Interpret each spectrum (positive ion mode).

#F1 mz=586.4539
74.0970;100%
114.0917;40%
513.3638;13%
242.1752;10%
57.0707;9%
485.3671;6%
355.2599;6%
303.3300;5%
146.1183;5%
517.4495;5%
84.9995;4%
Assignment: Small ions: 146.1183 C7H16NO2+, 114.0917 C6H12NO+, 74.0970 C4H12N+. RT 5.0 min.

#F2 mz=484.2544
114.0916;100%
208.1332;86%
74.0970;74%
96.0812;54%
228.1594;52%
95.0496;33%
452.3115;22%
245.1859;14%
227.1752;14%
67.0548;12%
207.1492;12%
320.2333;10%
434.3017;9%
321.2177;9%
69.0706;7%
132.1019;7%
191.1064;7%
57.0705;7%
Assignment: Small ions: 132.1019 C6H14NO2+, 114.0916 C6H12NO+, 96.0812 C6H10N+, 95.0496 C6H7O+, 74.0970 C4H12N+, 67.0548 C5H7+. RT 5.1 min.

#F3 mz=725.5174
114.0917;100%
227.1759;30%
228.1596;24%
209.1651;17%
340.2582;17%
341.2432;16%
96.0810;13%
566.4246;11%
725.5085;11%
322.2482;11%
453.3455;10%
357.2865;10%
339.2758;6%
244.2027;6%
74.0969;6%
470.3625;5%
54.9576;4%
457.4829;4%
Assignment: Small ions: 114.0917 C6H12NO+, 96.0810 C6H10N+, 74.0969 C4H12N+. RT 5.0 min.

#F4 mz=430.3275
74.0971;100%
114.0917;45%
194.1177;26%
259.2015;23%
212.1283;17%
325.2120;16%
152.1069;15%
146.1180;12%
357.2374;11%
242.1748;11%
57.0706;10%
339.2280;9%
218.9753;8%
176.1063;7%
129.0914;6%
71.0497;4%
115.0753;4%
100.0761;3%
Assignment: Tentative composition C22H44N3O5+. Another ion of the same compound would help confirm this. (p = 0.71). RT 5.0 min.
Fragment ions: 57.0706 = C4H9+; 71.0497 = C4H7O+; 74.0971 = C4H12N+; 114.0917 = C6H12NO+; 129.0914 = C7H13O2+; 146.1180 = C7H16NO2+; 152.1069 = C9H14NO+; 194.1177 = C11H16NO2+; 212.1283 = C11H18NO3+; 242.1748 = C13H24NO3+; 259.2015 = C13H27N2O3+

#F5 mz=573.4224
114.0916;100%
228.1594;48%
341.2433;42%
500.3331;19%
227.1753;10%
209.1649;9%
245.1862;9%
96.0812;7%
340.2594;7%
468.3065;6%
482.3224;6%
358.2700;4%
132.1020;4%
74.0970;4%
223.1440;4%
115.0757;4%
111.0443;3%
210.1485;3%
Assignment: Likely formula C29H53N3O7 ([M+NH4]+, ion C29H57N4O7+). A better scan would help confirm this. (p = 0.75). RT 5.0 min.
Fragment ions: 96.0812 = C6H10N+; 114.0916 = C6H12NO+; 209.1649 = C12H21N2O+; 227.1753 = C12H23N2O2+; 228.1594 = C12H22NO3+; 245.1862 = C12H25N2O3+; 358.2700 = C18H36N3O4+; 500.3331 = C25H46N3O7+ (C4H11N lost)
Structure candidates for C29H53N3O7 [M+NH4]+, most likely first: COC(=O)CCCCCNC(=O)CCCCCNC(=O)CCCCCNC(=O)CCCCC(=O)OC(C)(C)C (in silico) 0.11; other 0.89

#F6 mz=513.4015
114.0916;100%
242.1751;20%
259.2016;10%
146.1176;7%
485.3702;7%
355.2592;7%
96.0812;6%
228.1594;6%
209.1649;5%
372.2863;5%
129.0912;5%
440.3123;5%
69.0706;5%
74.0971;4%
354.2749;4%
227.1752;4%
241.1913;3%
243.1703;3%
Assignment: Small ions: 146.1176 C7H16NO2+, 114.0916 C6H12NO+, 96.0812 C6H10N+. Tentative formulas, best first: C27H53N4O5+, score 0.09. RT 5.0 min.

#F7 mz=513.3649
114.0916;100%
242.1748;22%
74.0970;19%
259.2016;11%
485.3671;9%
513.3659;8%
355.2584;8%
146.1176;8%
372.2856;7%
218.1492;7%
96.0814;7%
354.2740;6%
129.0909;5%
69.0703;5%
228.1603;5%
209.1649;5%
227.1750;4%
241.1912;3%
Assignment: Likely formula C26H48N4O6 ([M+H]+, ion C26H49N4O6+). (p = 0.87). RT 5.0 min.
Fragment ions: 69.0703 = C5H9+; 74.0970 = C4H12N+; 96.0814 = C6H10N+; 114.0916 = C6H12NO+; 129.0909 = C7H13O2+; 146.1176 = C7H16NO2+; 209.1649 = C12H21N2O+; 228.1603 = C12H22NO3+; 259.2016 = C13H27N2O3+; 513.3659 = C26H49N4O6+ (precursor)
Structure candidates for C26H48N4O6 [M+H]+, most likely first: CC(=O)NCCCCCC(=O)NCCCCCC(=O)NCCCCCC(=O)NCCCCCC(=O)O 0.16; COC(=O)CCCCCNC(=O)CCCCCNC(=O)CCCCCNC(=O)CCCCCNC=O (in silico) 0.14; other 0.70

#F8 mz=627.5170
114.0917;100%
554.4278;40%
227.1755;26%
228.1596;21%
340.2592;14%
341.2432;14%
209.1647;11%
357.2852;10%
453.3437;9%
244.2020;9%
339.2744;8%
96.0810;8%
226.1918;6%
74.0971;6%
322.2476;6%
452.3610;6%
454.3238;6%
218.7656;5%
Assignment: Small ions: 114.0917 C6H12NO+, 96.0810 C6H10N+, 74.0971 C4H12N+. RT 5.0 min.

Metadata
Source given for the study: environmental samples
Acquired on: Q Exactive
Material: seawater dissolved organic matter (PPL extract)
Setting: CTD cast seawater
Method: LC-MS/MS positive mode, Q Exactive
Project: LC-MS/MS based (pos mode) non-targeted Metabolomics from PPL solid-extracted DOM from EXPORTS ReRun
Keywords: dom, EXPORTS, Marine Metabolomics
